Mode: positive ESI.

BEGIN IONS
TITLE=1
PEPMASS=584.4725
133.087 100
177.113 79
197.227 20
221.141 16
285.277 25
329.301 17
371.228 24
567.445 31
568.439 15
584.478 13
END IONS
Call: [M+NH4]+ of C30H62O9; a weak lead is CCCCCCCCCCCCCCOCCOCCOCCOCCOCCOCCOCCOCCO or something close to it. Class: Organooxygen compounds. Estimated probability 0.52. Observed at 9.4 min.
Annotated peaks: 584.478 precursor | 568.439 C29H62NO9+ (CH4 lost) | 567.445 C30H63O9+ (NH3 lost) | 371.228 C16H35O9+ | 285.277 C18H37O2+ | 197.227 C14H29+
Ranked candidates for C30H62O9 [M+NH4]+: 52% CCCCCCCCCCCCCCOCCOCCOCCOCCOCCOCCOCCOCCO | 48% not listed

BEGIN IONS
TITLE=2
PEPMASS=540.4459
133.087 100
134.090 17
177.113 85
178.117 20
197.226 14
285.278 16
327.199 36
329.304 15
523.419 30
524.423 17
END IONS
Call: Likely formula C28H58O8 ([M+NH4]+, ion C28H62NO8+). Class: Organooxygen compounds. This scan alone may not settle the call. Estimated probability 0.85. Observed at 9.4 min.
Annotated peaks: 523.419 C28H59O8+ (NH3 lost) | 327.199 C14H31O8+ | 285.278 C18H37O2+ | 197.226 C14H29+
Ranked candidates for C28H58O8 [M+NH4]+: 36% CCCCCCCCCCCCCCOCCOCCOCCOCCOCCOCCOCCO | 64% not listed

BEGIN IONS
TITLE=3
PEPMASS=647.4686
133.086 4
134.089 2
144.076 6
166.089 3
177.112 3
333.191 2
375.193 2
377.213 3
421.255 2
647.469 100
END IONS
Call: Likely formula C33H68O10 ([M+Na]+, ion C33H68NaO10+). Estimated probability 0.73. Observed at 9.8 min.
Annotated peaks: 647.469 precursor | 377.213 C16H34NaO8+
Ranked candidates for C33H68O10 [M+Na]+: 39% CCCCCCCCCCCCCCCOCCOCCOCCOCCOCCOCCOCCOCCOCCO | 12% CCCCCCCCCCCCCOCCOCCOCCOCCOCCOCCOCCOCCOCCOCC | 5% CCCCCCCCCCCCOCC(C)OCC(C)OCC(C)OCCOCCOCCOCCOCCOCCO | 44% not listed

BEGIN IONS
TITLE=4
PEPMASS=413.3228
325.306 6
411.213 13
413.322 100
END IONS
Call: Ion formula C22H46NaO5+; adduct and structure open. Another ion of the same compound would help confirm this. Observed at 9.4 min.

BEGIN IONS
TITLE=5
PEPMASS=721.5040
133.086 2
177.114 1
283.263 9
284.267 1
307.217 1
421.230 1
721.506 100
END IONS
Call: Likely formula C36H74O12 ([M+Na]+, ion C36H74NaO12+). Another ion of the same compound would help confirm this. Estimated probability 0.80. Observed at 9.3 min.
Annotated peaks: 721.506 precursor | 283.263 C18H35O2+

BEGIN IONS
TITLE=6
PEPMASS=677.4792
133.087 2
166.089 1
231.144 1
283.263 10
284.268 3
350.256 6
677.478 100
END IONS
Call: Likely formula C34H70O11 ([M+Na]+, ion C34H70NaO11+). Another ion of the same compound would help confirm this. Estimated probability 0.89. Observed at 9.3 min.
Annotated peaks: 677.478 precursor | 283.263 C18H35O2+

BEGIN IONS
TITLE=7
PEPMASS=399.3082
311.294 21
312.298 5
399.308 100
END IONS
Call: [M+Na]+ of C21H44O5; a weak lead is 2-[2-[2-(2-tridecan-7-yloxyethoxy)ethoxy]ethoxy]ethanol, CCCCCCC(CCCCCC)OCCOCCOCCOCCO or something close to it. Class: Organooxygen compounds. Another ion of the same compound would help confirm this. Estimated probability 0.52. Observed at 9.0 min.
Annotated peaks: 399.308 precursor | 311.294 C20H39O2+ (CH5NaO3 lost)

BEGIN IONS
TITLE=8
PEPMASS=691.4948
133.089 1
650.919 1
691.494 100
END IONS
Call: Tentative composition C35H72NaO11+. Another ion of the same compound would help confirm this. Observed at 9.8 min.

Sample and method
Study organism: Homo sapiens
Instrument: maXis
Health: asthma
Material: child mattress dust
Study: Mattress Dust
Keywords: asthma
Repository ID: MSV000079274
